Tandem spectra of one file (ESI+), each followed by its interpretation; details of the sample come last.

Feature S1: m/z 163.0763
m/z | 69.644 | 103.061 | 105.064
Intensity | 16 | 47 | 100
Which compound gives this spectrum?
Likely formula C10H10O2 ([M+H]+, ion C10H11O2+). Much of the strong signal is not assigned to this ion. Retention 21.2 min.

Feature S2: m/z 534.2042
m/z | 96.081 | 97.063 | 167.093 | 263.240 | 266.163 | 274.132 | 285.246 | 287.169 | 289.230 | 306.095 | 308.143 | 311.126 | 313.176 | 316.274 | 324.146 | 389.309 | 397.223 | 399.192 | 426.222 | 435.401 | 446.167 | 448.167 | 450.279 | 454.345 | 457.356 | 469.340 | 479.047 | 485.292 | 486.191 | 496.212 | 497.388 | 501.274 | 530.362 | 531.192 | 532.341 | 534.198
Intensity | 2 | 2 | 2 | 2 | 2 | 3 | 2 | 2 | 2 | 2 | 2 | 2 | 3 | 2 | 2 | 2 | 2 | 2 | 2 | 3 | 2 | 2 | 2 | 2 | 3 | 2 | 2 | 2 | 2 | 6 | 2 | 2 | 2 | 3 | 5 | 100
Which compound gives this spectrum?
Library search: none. No confident formula. By mass alone: 96.081 C6H10N+. Retention 23.0 min.

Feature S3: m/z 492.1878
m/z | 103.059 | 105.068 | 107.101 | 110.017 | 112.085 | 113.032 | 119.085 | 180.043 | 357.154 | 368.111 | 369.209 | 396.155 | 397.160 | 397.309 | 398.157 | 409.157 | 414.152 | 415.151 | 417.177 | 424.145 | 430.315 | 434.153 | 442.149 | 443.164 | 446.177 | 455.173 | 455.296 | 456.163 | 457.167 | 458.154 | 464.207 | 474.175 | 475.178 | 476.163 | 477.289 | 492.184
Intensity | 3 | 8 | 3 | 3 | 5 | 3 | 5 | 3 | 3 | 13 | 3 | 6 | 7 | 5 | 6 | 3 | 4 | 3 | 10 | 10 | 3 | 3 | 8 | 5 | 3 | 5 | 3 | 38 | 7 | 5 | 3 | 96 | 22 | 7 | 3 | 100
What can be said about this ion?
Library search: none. No confident formula. Precursor loses H2O to 474.175, 2 H2O to 456.163. Retention 22.0 min.

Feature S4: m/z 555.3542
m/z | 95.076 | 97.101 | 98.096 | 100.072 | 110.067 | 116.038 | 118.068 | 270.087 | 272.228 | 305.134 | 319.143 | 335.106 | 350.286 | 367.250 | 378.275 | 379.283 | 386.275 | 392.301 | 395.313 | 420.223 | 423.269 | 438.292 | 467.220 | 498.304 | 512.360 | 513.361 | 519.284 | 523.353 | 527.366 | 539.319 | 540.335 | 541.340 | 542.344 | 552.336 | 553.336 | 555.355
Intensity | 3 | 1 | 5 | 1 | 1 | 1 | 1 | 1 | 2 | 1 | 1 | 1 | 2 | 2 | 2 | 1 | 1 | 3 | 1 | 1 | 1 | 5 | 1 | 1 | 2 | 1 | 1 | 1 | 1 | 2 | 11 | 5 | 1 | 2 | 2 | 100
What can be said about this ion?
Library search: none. No confident formula. By mass alone: 98.096 C6H12N+, 97.101 C7H13+. Retention 22.2 min.

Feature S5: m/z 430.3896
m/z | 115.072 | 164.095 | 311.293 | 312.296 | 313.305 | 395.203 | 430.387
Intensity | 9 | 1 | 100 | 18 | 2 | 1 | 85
assignment | - | - | C20H39O2+ | - | - | - | C25H52NO4+ precursor
What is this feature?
Tentatively bis(2-hydroxyethyl)-methyl-(2-octadecanoyloxyethyl)azanium, CCCCCCCCCCCCCCCCCC(=O)OCC[N+](C)(CCO)CCO or a related isomer (C25H52NO4, [M]+). Retention 22.6 min.
Structure candidates, most likely first: bis(2-hydroxyethyl)-methyl-(2-octadecanoyloxyethyl)azanium, CCCCCCCCCCCCCCCCCC(=O)OCC[N+](C)(CCO)CCO as [M]+: 0.62 | 2-(2-prop-2-enoxyethoxy)ethyl octadecanoate, C=CCOCCOCCOC(=O)CCCCCCCCCCCCCCCCC as [M+NH4]+: 0.04 | 2-[2-[2-(methylamino)ethoxy]ethoxy]ethyl octadecanoate, CCCCCCCCCCCCCCCCCC(=O)OCCOCCOCCNC as [M+H]+: 0.03 | something else: 0.31

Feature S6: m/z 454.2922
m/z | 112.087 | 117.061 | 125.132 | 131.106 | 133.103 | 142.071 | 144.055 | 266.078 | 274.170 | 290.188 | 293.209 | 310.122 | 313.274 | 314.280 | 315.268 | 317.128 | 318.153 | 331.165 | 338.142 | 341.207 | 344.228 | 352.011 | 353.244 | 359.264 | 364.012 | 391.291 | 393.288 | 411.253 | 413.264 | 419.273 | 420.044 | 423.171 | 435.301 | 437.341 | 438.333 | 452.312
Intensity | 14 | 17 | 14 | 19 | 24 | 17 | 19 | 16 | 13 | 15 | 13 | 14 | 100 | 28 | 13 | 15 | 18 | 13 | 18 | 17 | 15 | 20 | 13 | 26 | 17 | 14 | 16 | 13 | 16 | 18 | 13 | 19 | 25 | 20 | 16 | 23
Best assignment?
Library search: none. No confident formula. Precursor loses C2H8NO4P to 313.274. By mass alone: 125.132 C9H17+. Retention 22.2 min.

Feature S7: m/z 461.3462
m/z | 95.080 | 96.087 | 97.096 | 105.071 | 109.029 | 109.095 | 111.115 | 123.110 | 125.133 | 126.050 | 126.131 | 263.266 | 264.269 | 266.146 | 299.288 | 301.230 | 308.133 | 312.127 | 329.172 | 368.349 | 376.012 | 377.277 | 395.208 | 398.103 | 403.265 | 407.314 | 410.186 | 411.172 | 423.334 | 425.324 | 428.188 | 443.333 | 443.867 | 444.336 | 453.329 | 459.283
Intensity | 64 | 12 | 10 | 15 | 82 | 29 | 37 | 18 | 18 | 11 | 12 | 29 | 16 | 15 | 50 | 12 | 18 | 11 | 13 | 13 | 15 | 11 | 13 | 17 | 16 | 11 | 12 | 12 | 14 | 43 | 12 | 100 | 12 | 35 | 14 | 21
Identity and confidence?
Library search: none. No confident formula. Precursor loses H2O to 443.333, 2 H2O to 425.324, 3 H2O to 407.314, C6H10O5 to 299.288. By mass alone: 125.133 C9H17+, 111.115 C8H15+. Retention 22.8 min.

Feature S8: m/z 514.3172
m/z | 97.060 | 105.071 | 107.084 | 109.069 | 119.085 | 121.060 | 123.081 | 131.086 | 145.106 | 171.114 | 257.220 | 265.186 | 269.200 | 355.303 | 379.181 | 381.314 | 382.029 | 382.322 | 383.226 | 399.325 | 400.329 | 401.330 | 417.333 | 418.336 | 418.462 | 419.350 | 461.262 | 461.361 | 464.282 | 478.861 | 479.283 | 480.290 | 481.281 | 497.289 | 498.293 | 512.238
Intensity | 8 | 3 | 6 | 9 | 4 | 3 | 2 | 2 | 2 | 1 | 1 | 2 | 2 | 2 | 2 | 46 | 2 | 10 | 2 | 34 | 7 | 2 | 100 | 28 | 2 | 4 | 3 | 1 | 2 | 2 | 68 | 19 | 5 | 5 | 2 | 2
assignment | - | - | C8H11+ | - | C9H11+ | - | - | - | - | - | - | - | - | - | - | C24H45OS+ | - | - | - | C24H47O2S+ | - | - | C27H45O3+ | - | - | - | - | - | - | - | C27H43O5S+ | - | - | C27H45O6S+ | - | -
Which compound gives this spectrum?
Best ion formula, uncertain: C27H48NO6S+. Retention 21.8 min.

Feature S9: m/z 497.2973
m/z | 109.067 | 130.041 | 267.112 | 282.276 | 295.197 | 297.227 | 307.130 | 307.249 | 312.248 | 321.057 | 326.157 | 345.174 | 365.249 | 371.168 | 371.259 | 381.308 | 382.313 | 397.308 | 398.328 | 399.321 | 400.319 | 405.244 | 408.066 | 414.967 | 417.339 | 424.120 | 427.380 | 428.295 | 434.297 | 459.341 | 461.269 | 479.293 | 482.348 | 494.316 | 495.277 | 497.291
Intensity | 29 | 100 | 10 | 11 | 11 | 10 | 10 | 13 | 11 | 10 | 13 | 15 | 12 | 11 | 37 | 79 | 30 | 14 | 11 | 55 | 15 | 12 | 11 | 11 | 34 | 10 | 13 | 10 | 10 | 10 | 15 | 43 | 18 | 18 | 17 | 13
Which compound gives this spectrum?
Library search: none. No confident formula. Precursor loses SO3 to 417.339, H3PO4 to 399.321. Retention 21.7 min.

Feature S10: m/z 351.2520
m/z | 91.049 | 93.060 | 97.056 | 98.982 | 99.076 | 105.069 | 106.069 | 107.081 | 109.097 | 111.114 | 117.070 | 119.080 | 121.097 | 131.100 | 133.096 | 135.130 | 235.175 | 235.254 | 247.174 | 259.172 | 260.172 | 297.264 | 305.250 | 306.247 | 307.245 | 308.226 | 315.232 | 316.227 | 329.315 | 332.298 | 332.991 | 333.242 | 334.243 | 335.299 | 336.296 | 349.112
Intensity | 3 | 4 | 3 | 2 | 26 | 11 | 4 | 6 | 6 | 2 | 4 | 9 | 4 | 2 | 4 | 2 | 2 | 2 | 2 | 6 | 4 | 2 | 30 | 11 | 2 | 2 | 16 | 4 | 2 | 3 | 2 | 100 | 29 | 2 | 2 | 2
assignment | - | - | - | - | - | C8H9+ | - | - | - | - | C9H9+ | - | - | - | - | - | - | - | - | - | - | - | C20H33O2+ | - | - | - | C21H31O2+ | - | - | - | - | C21H33O3+ | - | - | - | -
Identity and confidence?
Likely formula C21H34O4 ([M+H]+, ion C21H35O4+). Retention 21.9 min.

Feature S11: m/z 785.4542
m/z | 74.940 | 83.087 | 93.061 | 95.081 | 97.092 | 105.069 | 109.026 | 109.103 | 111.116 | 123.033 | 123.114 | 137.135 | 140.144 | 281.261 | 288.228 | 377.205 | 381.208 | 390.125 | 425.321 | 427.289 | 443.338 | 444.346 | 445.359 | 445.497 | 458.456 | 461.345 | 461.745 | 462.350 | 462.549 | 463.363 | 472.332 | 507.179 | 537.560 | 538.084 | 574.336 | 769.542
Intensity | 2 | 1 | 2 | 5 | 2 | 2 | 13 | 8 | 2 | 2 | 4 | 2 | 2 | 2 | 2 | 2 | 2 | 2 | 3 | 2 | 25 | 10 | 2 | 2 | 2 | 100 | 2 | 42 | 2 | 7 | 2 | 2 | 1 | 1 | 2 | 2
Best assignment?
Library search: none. No confident formula. Precursor loses C12H20O10 to 461.345. By mass alone: 109.103 C8H13+. Retention 22.8 min.

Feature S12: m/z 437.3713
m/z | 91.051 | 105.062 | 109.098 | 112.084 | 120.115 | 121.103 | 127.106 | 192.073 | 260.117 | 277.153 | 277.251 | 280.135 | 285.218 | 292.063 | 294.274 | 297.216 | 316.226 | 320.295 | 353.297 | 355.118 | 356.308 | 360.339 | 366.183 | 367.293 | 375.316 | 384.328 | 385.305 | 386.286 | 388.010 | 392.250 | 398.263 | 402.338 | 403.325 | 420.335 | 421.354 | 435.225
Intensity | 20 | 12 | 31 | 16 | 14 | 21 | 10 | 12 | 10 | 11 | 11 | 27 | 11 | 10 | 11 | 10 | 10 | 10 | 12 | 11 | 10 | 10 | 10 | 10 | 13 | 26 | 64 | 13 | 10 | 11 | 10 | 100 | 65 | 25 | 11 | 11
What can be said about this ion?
Best ion formula, uncertain: C24H50N2NaO3+. Another ion of the same compound would help confirm this. Retention 22.1 min.

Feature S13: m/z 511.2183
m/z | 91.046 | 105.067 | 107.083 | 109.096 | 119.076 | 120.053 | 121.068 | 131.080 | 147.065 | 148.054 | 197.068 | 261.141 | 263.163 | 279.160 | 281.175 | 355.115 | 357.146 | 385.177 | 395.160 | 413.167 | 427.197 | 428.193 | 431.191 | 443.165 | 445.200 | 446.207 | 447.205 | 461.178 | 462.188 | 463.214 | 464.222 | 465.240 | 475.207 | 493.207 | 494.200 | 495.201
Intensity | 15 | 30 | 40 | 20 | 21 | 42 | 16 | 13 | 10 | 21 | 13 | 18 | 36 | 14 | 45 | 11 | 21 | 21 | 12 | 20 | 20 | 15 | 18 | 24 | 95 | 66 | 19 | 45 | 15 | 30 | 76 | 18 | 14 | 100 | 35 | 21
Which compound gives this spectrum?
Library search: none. Candidate ion formulas, none certain: C31H31N2O5+ (score 0.21, explains 89%). Precursor loses H2O to 493.207, CH4S to 463.214. Retention 23.0 min.

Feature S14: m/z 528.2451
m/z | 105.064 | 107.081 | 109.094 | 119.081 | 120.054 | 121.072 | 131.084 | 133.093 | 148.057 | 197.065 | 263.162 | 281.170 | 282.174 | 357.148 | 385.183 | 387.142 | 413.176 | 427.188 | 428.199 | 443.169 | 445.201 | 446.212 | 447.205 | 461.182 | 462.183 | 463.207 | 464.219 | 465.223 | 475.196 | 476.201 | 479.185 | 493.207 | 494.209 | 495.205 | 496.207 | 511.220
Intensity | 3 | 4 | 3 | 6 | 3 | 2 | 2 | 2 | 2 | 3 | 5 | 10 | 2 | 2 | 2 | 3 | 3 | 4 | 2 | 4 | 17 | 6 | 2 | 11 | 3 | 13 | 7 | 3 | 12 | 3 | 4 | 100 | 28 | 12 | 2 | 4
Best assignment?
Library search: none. No confident formula. Precursor loses H2O + NH3 to 493.207. Retention 23.0 min.

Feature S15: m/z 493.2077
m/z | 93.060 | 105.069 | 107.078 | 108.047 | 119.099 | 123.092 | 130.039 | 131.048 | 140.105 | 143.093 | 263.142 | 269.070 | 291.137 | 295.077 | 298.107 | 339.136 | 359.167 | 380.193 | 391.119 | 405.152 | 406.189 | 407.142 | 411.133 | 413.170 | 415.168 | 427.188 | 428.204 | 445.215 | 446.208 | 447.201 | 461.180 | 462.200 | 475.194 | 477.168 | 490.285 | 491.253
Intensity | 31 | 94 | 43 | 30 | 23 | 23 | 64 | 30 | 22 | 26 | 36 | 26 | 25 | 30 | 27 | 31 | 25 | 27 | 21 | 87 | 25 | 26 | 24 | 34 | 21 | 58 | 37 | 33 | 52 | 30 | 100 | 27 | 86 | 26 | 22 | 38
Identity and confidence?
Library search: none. No confident formula. Precursor loses H2O to 475.194, CH4O to 461.180, CH2O2 to 447.201. By mass alone: 123.092 C7H11N2+. Retention 23.0 min.

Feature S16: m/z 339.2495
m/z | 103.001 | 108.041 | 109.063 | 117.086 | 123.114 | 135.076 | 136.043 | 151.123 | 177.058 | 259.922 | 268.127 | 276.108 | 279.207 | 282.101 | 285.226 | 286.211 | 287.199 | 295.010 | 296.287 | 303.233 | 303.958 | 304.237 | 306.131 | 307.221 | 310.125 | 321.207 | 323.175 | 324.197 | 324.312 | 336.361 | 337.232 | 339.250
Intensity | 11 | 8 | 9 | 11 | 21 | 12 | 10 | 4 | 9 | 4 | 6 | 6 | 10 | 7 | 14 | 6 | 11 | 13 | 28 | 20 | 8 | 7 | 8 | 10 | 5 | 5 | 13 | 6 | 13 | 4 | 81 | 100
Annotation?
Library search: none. No confident formula. Precursor loses CH4O to 307.221. By mass alone: 151.123 C9H15N2+, 103.001 C3H3O4+. Retention 21.4 min.

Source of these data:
Sample origin: Bacteria (unidentified marine isolate)
Mass spectrometer: micrOTOF-Q II
Preparation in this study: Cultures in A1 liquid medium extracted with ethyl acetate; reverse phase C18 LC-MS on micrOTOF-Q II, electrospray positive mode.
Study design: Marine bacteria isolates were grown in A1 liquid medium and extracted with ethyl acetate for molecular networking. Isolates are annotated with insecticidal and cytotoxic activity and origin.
Run details: material: bacterial culture extract; medium: A1 liquid medium; insecticidal activity class: C; extract: ethyl acetate; method: C18 reverse phase, ESI positive, micrOTOF-Q II
Title: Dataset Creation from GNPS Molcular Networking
